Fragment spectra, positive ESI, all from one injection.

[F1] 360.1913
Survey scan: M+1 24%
70.0650 (100, C4H8N+), 116.0706 (6, C5H10NO2+), 120.0807 (8, C8H10N+), 217.1335 (8, C13H17N2O+), 263.1392 (13, C14H19N2O3+ (loss of C5H7NO))
What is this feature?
Likely Pro-Pro-Phe, O=C(O)C(Cc1ccccc1)NC(=O)C1CCCN1C(=O)C1CCCN1 or a close isomer (C19H25N3O4, [M+H]+). Class: Polypeptides. Retention time: 256 s. Collision energy 50.
Ranked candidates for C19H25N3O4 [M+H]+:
- Pro-Pro-Phe, O=C(O)C(Cc1ccccc1)NC(=O)C1CCCN1C(=O)C1CCCN1: 0.73
- something else: 0.27

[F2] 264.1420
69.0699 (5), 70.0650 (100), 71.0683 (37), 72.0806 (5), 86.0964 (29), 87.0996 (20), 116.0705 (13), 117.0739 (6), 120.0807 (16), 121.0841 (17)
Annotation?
Tentative composition C14H19N2O3+. The selected precursor is its M+1 isotope peak. Retention time: 256 s. Collision energy 50.

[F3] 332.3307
58.0650 (37, C3H8N+), 60.0443 (19), 69.0699 (9, C5H9+), 74.0599 (12), 86.0963 (100, C5H12N+), 91.0541 (98, C7H7+), 173.1283 (58), 187.1438 (20), 240.2685 (23, C16H34N+ (loss of C7H8)), 332.3312 (43, C23H42N+ precursor)
Which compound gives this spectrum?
Likely Benzyl-dimethyl-tetradecylammonium, CCCCCCCCCCCCCC[N+](C)(C)Cc1ccccc1 or a close isomer (C23H42N, [M]+). Class: Benzene and substituted derivatives. The spectrum may be mixed. Retention time: 256 s. Collision energy 50.
Ranked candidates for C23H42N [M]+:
- Benzyl-dimethyl-tetradecylammonium, CCCCCCCCCCCCCC[N+](C)(C)Cc1ccccc1: 0.79
- benzyl-dodecyl-diethylazanium, CCCCCCCCCCCC[N+](CC)(CC)Cc1ccccc1: 0.07
- something else: 0.14

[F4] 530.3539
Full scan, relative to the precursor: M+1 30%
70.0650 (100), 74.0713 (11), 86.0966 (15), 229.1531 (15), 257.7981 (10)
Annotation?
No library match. No formula scored well. Small ions: 86.0966 C5H12N+, 74.0713 C2H8N3+, 70.0650 C4H8N+. Possible markers: 70.0650 (proline immonium). Retention time: 256 s. Collision energy 50.

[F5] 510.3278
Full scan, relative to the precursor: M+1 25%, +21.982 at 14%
70.0650 (100, C4H8N+), 72.0807 (52, C4H10N+), 116.0706 (18, C5H10NO2+), 171.1494 (13, C9H19N2O+), 199.1442 (11, C10H19N2O2+), 213.1233 (58, C10H17N2O3+)
Which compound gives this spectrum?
[M+H]+ of C25H43N5O6; a weak lead is CC(C)C(N)C(=O)NC(C(=O)NC(C(=O)N1CCCC1C(=O)N1CCCC1C(=O)O)C(C)C)C(C)C or something close to it. Retention time: 258 s. Collision energy 50.
Ranked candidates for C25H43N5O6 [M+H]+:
- CC(C)C(N)C(=O)NC(C(=O)NC(C(=O)N1CCCC1C(=O)N1CCCC1C(=O)O)C(C)C)C(C)C: 0.47
- something else: 0.53

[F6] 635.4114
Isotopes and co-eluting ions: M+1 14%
72.0807 (56, C4H10N+), 84.0804 (32, C5H10N+), 85.0396 (16, C3H5N2O+), 86.0964 (97, C5H12N+), 113.1074 (19, C6H13N2+), 141.1023 (33, C7H13N2O+), 185.1646 (43, C10H21N2O+), 197.1650 (24, C11H21N2O+), 225.1595 (100, C12H21N2O2+), 242.1864 (97, C12H24N3O2+)
What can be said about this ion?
Tentative composition C32H55N6O7+. Retention time: 258 s. Collision energy 50.

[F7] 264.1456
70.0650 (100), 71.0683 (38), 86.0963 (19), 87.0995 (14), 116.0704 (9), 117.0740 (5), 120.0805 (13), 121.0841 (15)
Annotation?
C11H23N2O3S+; most likely C11H22N2O3S as [M+H]+. No structure assigned. Class: Carboxylic acids and derivatives. The selected precursor is its M+1 isotope peak. The spectrum may be mixed. Retention time: 258 s. Collision energy 50.

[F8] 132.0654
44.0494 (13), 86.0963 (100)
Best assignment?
The ion is C5H10NO3+. Some main peaks are unassigned, so the spectrum may be mixed. The spectrum may be mixed. Retention time: 258 s. Collision energy 50.

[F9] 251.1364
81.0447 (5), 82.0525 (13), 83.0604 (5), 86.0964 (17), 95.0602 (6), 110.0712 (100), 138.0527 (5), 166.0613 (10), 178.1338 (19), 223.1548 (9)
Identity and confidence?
The ion is C11H20N2NaO3+. Another ion of the same compound would help confirm this. The spectrum may be mixed. Retention time: 258 s. Collision energy 50.

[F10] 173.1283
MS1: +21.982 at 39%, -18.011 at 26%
44.0494 (49, C2H6N+), 60.0443 (74, C2H6NO+), 69.0697 (38, C5H9+), 70.0653 (22, C4H8N+), 86.0963 (100, C5H12N+ (loss of C3H5NO2)), 87.0553 (44, C3H7N2O+ (loss of C5H10O)), 100.1123 (15, C6H14N+ (loss of C2H3NO2)), 110.0964 (29, C7H12N+ (loss of CH5NO2)), 128.1069 (80, C7H14NO+ (loss of CH3NO)), 173.1284 (16, C8H17N2O2+ precursor)
What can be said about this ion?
C8H17N2O2+; most likely C8H16N2O2 as [M+H]+. No structure assigned. Retention time: 258 s. Collision energy 50.

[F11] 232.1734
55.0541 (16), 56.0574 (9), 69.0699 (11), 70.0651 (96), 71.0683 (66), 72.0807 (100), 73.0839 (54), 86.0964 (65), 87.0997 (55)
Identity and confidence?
C11H23N2O3+; most likely C11H22N2O3 as [M+H]+. No structure assigned. Class: Carboxylic acids and derivatives. The selected precursor is its M+1 isotope peak. Retention time: 259 s. Collision energy 50.

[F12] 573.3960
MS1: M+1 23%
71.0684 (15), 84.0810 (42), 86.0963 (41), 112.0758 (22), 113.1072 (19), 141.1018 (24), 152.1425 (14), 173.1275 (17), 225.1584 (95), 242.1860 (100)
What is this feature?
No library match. Tentative formulas, best first: C27H53N6O7+ (score 0.19, explains 67%). Small ions: 141.1018 C7H13N2O+, 113.1072 C6H13N2+, 112.0758 C6H10NO+, 86.0963 C5H12N+, 84.0810 C5H10N+. Possible markers: 86.0963 (leucine or isoleucine immonium), 84.0810 (lysine or pipecolate immonium). Retention time: 259 s. Collision energy 50.

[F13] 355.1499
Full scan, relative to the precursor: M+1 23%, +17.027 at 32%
68.0493 (9, C4H6N+), 70.0650 (100, C4H8N+), 97.0282 (64, C5H5O2+), 113.0238 (12, C5H5O3+), 120.0810 (17, C8H10N+), 122.0967 (9, C8H12N+), 164.0703 (9, C9H10NO2+), 166.0862 (96, C9H12NO2+), 210.0760 (79, C10H12NO4+), 311.1599 (9, C15H23N2O5+ (loss of CO2))
Best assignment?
C16H23N2O7+; most likely C16H22N2O7 as [M+H]+. No structure assigned. Class: Carboxylic acids and derivatives. Retention time: 259 s. Collision energy 50.

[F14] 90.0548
44.0494 (100, C2H6N+ (loss of CH2O2)), 72.0807 (21), 90.0551 (5, C3H8NO2+ precursor)
Best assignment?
C3H8NO2+; most likely C3H7NO2 as [M+H]+. No structure assigned. Retention time: 259 s. Collision energy 50.
Ranked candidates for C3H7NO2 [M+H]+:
- beta-Alanine, NCCC(=O)O: 0.30
- Alanine, CC(N)C(=O)O: 0.05
- Sarcosine, CNCC(=O)O: 0.04
- something else: 0.61

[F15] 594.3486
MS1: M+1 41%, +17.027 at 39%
70.0651 (100, C4H8N+), 86.0965 (13, C5H12N+), 116.0707 (29, C5H10NO2+), 120.0810 (33, C8H10N+), 263.1378 (19), 312.2952 (12), 548.3351 (12)
Which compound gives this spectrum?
Tentative composition C29H48N5O8+. A better scan would help confirm this. Retention time: 259 s. Collision energy 50.

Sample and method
Source: Escherichia coli
Mass spectrometer: Thermo Orbitrap Exploris 240
Run details: strain: clinical isolate; time: 4 h; material: culture supernatant; dose: 4x MIC
Title: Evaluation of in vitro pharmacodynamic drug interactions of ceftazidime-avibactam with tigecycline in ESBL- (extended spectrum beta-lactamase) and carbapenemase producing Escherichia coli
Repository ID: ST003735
